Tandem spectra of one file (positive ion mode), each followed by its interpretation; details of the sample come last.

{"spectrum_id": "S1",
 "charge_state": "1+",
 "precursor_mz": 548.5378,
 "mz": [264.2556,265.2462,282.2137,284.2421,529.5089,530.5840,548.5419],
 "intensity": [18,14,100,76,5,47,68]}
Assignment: Ion formula C36H70NO2+; adduct and structure open. A better scan would help confirm this. Some main peaks are unassigned, so the spectrum may be mixed. Retention 64.6 min.

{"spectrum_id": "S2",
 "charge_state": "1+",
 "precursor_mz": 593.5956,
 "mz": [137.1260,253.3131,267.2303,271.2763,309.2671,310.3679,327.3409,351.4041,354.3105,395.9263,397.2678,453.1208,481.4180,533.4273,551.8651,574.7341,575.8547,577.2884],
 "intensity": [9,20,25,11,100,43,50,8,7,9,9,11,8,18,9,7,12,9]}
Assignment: Ion formula C38H77N2O2+; adduct and structure open. A better scan would help confirm this. Retention 64.7 min.

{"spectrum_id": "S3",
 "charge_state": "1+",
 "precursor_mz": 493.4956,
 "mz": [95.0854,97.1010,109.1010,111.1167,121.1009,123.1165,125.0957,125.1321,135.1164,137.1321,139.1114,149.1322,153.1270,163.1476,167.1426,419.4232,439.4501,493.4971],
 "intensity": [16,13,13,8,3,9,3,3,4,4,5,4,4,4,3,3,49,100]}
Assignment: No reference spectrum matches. Candidate ion formulas, none certain: C33H65O2+ 0.90. Under C33H65O2+: main product ions: 439.4501 C29H59O2+, 419.4232 C29H55O+, 167.1426 C11H19O+, 163.1476 C12H19+, 153.1270 C10H17O+, 149.1322 C11H17+, 139.1114 C9H15O+, 137.1321 C10H17+, 135.1164 C10H15+, 125.1321 C9H17+, 125.0957 C8H13O+, 123.1165 C9H15+, 121.1009 C9H13+, 111.1167 C8H15+, 109.1010 C8H13+, 97.1010 C7H13+, 95.0854 C7H11+. Retention 65.0 min.

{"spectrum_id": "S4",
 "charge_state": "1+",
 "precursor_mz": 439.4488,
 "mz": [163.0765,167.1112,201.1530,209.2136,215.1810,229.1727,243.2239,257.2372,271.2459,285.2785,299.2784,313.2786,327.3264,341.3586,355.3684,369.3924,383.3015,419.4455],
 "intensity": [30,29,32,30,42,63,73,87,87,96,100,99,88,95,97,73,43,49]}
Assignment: Ion formula C29H59O2+; adduct and structure open. A better scan would help confirm this. Some main peaks are unassigned, so the spectrum may be mixed. Retention 65.0 min.

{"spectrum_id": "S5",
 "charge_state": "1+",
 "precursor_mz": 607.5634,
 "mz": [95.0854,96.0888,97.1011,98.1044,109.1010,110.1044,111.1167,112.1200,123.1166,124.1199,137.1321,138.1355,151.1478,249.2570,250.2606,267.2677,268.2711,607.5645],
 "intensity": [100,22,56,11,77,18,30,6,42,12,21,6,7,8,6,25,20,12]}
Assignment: Ion formula C39H75O4+; adduct and structure open. Confidence 1.00. Retention 65.2 min.
Assigned peaks: 95.0854: C7H11+; 97.1011: C7H13+; 109.1010: C8H13+; 111.1167: C8H15+; 123.1166: C9H15+; 137.1321: C10H17+; 151.1478: C11H19+; 249.2570: C18H33+; 267.2677: C18H35O+; 607.5645: C39H75O4+ (precursor)

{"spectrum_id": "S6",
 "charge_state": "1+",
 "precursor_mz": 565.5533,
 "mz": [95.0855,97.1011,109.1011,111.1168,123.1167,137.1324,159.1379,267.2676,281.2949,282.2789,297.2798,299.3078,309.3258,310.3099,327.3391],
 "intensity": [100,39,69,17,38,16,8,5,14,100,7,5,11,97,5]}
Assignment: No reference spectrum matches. No confident formula. Low-mass fragments fit 159.1379 C9H19O2+, 137.1324 C10H17+, 123.1167 C9H15+, 111.1168 C8H15+, 109.1011 C8H13+, 97.1011 C7H13+, 95.0855 C7H11+. Retention 65.4 min.

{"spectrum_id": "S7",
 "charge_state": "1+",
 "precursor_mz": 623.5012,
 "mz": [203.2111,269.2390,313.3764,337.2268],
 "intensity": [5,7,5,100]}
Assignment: Ion formula C41H67O4+; adduct and structure open. A better scan would help confirm this. Some main peaks are unassigned, so the spectrum may be mixed. Retention 65.6 min.

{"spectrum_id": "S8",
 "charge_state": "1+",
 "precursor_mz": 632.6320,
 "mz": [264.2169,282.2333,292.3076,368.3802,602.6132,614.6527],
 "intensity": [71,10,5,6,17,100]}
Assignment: Ion formula C42H82NO2+; adduct and structure open. A better scan would help confirm this. Some main peaks are unassigned, so the spectrum may be mixed. Retention 65.7 min.

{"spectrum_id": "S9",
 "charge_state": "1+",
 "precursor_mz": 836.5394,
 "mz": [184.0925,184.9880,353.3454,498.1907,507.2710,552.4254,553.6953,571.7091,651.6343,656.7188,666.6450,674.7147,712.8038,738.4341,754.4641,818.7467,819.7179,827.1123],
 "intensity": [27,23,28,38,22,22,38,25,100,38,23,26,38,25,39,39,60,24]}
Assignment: Ion formula C46H79NO10P+; adduct and structure open. A better scan would help confirm this. Retention 65.7 min.

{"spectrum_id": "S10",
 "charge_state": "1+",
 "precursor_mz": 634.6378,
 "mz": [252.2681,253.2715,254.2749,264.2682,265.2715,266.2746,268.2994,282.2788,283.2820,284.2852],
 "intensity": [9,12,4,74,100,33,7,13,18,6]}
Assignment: Tentative composition C42H82NO2+. The selected precursor is its M+2 isotope peak. Retention 65.8 min.

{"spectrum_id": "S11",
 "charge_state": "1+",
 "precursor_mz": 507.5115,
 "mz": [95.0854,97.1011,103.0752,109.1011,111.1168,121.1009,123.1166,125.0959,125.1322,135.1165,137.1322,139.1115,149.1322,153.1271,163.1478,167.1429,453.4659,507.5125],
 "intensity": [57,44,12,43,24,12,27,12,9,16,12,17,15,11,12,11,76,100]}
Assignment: Tentative composition C34H67O2+. Confidence 0.52. Retention 65.9 min.
Assigned peaks: 95.0854: C7H11+; 97.1011: C7H13+; 103.0752: C5H11O2+; 109.1011: C8H13+; 111.1168: C8H15+; 121.1009: C9H13+; 123.1166: C9H15+; 125.0959: C8H13O+; 125.1322: C9H17+; 135.1165: C10H15+; 137.1322: C10H17+; 139.1115: C9H15O+; 149.1322: C11H17+; 153.1271: C10H17O+; 163.1478: C12H19+; 167.1429: C11H19O+; 453.4659: C30H61O2+; 507.5125: C34H67O2+ (precursor)

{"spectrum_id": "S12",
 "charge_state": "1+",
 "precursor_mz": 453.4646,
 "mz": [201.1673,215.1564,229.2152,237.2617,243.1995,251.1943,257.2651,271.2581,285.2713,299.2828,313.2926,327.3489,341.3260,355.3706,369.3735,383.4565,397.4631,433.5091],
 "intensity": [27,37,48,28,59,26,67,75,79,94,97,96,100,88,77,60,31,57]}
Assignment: Tentative composition C30H61O2+. Some main peaks are unassigned, so the spectrum may be mixed. Retention 65.9 min.

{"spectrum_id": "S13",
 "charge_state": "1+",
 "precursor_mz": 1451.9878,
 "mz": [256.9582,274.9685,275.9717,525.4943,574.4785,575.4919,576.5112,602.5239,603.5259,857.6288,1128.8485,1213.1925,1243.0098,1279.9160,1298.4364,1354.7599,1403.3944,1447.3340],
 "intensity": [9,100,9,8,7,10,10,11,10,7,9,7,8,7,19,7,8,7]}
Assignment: C79H146NaO17P2+; most likely C79H146O17P2 as [M+Na]+. No structure assigned. Class: Glycerophospholipids. A better scan would help confirm this. Confidence 0.73. Retention 66.4 min.
Assigned peaks: 256.9582: C3H8NaO8P2+; 274.9685: C3H10NaO9P2+

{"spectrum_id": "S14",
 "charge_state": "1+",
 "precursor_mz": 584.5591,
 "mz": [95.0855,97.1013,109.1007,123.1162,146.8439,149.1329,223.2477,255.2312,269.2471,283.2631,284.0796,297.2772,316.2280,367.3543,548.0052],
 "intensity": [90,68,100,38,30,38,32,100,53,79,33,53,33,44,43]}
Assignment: Tentative composition C36H74NO4+. Confidence 0.74. Retention 66.4 min.
Assigned peaks: 95.0855: C7H11+; 97.1013: C7H13+; 109.1007: C8H13+; 123.1162: C9H15+; 149.1329: C11H17+; 255.2312: C16H31O2+; 269.2471: C17H33O2+; 283.2631: C18H35O2+; 297.2772: C19H37O2+

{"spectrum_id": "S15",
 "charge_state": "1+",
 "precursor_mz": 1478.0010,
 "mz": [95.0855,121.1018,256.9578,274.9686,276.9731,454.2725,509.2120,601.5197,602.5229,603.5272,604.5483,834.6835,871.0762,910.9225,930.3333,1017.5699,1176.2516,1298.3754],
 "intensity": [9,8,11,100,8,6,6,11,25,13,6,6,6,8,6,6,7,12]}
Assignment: A weak lead: CL 72:5, C81H148O17P2, [M+Na]+. A better scan would help confirm this. Confidence 0.54. Retention 66.4 min.
Assigned peaks: 95.0855: C7H11+; 121.1018: C9H13+; 256.9578: C3H8NaO8P2+; 274.9686: C3H10NaO9P2+

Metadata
Organism or sample type: Mus musculus
Mass spectrometer: LTQ Orbitrap Velos
Preparation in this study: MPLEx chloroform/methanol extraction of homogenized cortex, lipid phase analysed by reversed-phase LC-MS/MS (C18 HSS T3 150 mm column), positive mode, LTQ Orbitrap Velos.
Run details: material: brain cortex; strain: C57BL/6J; treatment: mock (PBS); method: LC-MS/MS lipidomics, positive mode, C18 150 mm; time: 1 days; extract: MPLEx chloroform/methanol, lipid phase
Study: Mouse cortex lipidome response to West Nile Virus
